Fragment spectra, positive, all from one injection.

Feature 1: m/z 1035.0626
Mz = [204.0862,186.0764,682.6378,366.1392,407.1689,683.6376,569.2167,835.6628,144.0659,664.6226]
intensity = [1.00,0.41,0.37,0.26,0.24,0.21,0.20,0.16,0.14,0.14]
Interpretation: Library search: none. Formula: undetermined. Low-mass fragments fit 144.0659 C6H10NO3+. Retention time: 487 s.

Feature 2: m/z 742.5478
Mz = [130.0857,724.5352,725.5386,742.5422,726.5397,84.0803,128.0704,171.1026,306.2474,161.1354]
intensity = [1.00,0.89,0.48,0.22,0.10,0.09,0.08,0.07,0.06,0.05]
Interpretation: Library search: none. Formula: undetermined. Precursor loses H2O to 724.5352. Low-mass fragments fit 171.1026 C9H15O3+, 84.0803 C5H10N+. Retention time: 329 s.

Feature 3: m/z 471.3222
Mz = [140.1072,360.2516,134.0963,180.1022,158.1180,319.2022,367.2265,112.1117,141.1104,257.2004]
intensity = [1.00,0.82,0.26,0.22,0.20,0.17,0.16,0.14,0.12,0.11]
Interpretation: Ion formula probably C28H43N2O4+. Retention time: 430 s.
Annotated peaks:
  112.1117 = C7H14N+
  134.0963 = C9H12N+
  140.1072 = C8H14NO+
  158.1180 = C8H16NO2+
  180.1022 = C10H14NO2+
  257.2004 = C17H25N2+
  319.2022 = C18H27N2O3+
  367.2265 = C24H31O3+

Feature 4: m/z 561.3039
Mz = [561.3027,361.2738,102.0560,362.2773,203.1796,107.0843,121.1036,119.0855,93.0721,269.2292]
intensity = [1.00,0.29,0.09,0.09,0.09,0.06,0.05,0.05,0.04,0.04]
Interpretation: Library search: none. Formula: undetermined. Low-mass fragments fit 119.0855 C9H11+. Retention time: 385 s.

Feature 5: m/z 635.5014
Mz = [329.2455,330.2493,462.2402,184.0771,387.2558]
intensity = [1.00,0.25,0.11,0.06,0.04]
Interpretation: Ion formula probably C40H68NaO4+. Retention time: 442 s.
Annotated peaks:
  329.2455 = C20H34NaO2+

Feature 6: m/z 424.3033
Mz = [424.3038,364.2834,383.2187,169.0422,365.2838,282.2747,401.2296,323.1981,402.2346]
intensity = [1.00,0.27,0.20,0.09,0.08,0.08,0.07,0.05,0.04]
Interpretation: Ion formula probably C22H43NNaO5+. Retention time: 438 s.

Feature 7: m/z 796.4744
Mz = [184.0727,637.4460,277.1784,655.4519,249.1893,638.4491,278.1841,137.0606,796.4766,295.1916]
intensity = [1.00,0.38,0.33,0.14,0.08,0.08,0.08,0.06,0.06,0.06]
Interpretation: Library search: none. Formula: undetermined. Precursor loses C2H8NO4P to 655.4519. Low-mass fragments fit 137.0606 C8H9O2+. Retention time: 460 s.

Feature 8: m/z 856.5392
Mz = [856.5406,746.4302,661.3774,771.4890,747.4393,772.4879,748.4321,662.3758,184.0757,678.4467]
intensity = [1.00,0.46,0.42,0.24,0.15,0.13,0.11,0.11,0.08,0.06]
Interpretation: Likely formula C44H75N5O10 ([M+Na]+, ion C44H75N5NaO10+). Likely class: Peptidomimetics. Retention time: 470 s.
Annotated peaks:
  184.0757 = C12H10NO+
  661.3774 = C32H54N4NaO9+
  856.5406 = C44H75N5NaO10+ (precursor)
Structure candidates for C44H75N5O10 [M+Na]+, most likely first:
  Aurilide B, CCC=C(C)C1OC(=O)C(C)N(C)C(=O)C(C(C)C)NC(=O)CN(C)C(=O)C(C(C)CC)N(C)C(=O)C(C(C)C)NC(=O)C(C(C)CC)OC(=O)C(C)=CCC(O)C1C (10%)
  Aurilide A, CCC=C(C)C1OC(=O)C(C)N(C)C(=O)C(C(C)C)NC(=O)CN(C)C(=O)C(CC(C)C)N(C)C(=O)C(C(C)C)NC(=O)C(C(C)CC)OC(=O)C(C)=CCC(O)C1C (4%)
  not listed (86%)

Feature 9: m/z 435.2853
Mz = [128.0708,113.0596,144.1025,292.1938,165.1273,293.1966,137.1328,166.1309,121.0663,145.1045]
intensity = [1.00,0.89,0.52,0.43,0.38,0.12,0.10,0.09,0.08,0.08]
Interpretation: Ion formula probably C24H39N2O5+. Retention time: 395 s.
Annotated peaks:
  113.0596 = C6H9O2+
  128.0708 = C6H10NO2+
  137.1328 = C10H17+
  144.1025 = C7H14NO2+
  165.1273 = C11H17O+

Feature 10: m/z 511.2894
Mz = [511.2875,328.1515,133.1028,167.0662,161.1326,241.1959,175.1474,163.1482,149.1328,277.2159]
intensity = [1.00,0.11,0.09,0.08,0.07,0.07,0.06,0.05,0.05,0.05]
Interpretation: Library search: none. Formula: undetermined. Low-mass fragments fit 163.1482 C12H19+, 161.1326 C12H17+, 149.1328 C11H17+. Retention time: 367 s.

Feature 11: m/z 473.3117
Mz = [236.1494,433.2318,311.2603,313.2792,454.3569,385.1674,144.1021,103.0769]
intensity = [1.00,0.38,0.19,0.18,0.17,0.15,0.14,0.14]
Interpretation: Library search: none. Formula: undetermined. Precursor loses C6H10O5 to 311.2603. Low-mass fragments fit 144.1021 C7H14NO2+. Retention time: 388 s.

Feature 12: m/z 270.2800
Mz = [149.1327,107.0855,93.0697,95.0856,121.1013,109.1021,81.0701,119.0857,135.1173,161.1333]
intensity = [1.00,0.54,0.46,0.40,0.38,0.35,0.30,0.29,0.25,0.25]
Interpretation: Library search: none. Ranked ion formulas (unconfirmed): C17H36NO+ (score 0.36, explains 60%). Retention time: 503 s.

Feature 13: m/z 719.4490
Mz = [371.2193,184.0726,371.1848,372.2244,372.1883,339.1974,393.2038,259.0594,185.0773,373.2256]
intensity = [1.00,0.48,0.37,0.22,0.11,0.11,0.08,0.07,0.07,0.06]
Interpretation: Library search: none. Ranked ion formulas (unconfirmed): C39H63N2O10+ (score 0.11, explains 100%). Retention time: 454 s.

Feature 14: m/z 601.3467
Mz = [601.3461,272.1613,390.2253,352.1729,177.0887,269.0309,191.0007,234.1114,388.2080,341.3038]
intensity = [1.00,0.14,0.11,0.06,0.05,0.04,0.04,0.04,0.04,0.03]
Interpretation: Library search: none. Formula: undetermined. Retention time: 479 s.

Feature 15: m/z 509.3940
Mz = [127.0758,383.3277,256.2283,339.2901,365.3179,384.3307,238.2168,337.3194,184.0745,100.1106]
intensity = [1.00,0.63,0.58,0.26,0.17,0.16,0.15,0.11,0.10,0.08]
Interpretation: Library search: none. Ranked ion formulas (unconfirmed): C29H53N2O5+ (score 0.19, explains 64%). Low-mass fragments fit 127.0758 C7H11O2+. Retention time: 458 s.

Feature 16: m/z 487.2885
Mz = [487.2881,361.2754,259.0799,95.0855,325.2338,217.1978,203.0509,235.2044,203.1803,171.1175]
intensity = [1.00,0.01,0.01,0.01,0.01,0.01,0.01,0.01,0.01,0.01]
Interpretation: Ion formula probably C23H44NaO9+. Retention time: 373 s.
Annotated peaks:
  95.0855 = C7H11+
  171.1175 = C13H15+
  203.1803 = C15H23+
  235.2044 = C14H28NaO+
  259.0799 = C9H16NaO7+
  325.2338 = C17H34NaO4+
  487.2881 = C23H44NaO9+ (precursor)

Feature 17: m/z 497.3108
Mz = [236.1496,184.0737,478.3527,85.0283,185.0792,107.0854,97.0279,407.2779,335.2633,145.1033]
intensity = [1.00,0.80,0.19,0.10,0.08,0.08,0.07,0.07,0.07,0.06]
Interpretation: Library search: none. Formula: undetermined. Low-mass fragments fit 107.0854 C8H11+, 85.0283 C4H5O2+. Retention time: 382 s.

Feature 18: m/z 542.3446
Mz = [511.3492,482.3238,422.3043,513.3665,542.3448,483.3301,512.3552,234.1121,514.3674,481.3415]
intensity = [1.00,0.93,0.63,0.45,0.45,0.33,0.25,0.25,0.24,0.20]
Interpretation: Likely formula C30H49NO6 ([M+Na]+, ion C30H49NNaO6+). Retention time: 473 s.
Annotated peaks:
  234.1121 = C13H16NO3+
  481.3415 = C27H47NO6+•
  482.3238 = C28H45NNaO4+ (loss of C2H4O2)
  542.3448 = C30H49NNaO6+ (precursor)

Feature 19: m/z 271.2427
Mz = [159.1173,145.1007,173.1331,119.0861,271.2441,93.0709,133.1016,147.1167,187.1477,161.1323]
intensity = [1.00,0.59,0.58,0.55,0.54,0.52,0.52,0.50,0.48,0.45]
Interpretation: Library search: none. Ranked ion formulas (unconfirmed): C20H31+ (score 0.88, explains 94%). Assuming C20H31+: main product ions: 187.1477 C14H19+, 173.1331 C13H17+, 161.1323 C12H17+, 159.1173 C12H15+, 147.1167 C11H15+, 145.1007 C11H13+, 133.1016 C10H13+, 119.0861 C9H11+, 93.0709 C7H9+. Retention time: 476 s.

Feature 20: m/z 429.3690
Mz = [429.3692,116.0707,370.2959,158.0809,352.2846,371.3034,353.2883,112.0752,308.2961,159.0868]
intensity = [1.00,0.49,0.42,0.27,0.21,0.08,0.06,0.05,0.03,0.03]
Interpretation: Ion formula probably C24H49N2O4+. Retention time: 335 s.
Annotated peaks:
  112.0752 = C6H10NO+
  116.0707 = C5H10NO2+
  158.0809 = C7H12NO3+
  308.2961 = C20H38NO+
  352.2846 = C21H38NO3+ (loss of C3H11NO)
  370.2959 = C21H40NO4+ (loss of C3H9N)
  429.3692 = C24H49N2O4+ (precursor)

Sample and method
Species: Kyphosus
Acquired on: maXis
Study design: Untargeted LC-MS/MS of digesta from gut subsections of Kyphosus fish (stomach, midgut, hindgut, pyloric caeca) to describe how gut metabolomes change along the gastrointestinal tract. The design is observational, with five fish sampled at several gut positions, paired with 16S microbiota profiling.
Run details: gut section: stomach; extract: 50% MeOH/H2O; method: polar C18, ESI positive, DDA, maXis HD; material: gut digesta
Title: Fishgut Samples from Kona June 2019
Keywords: fish, gut, GI tract, pyloric caecum, stomach
MassIVE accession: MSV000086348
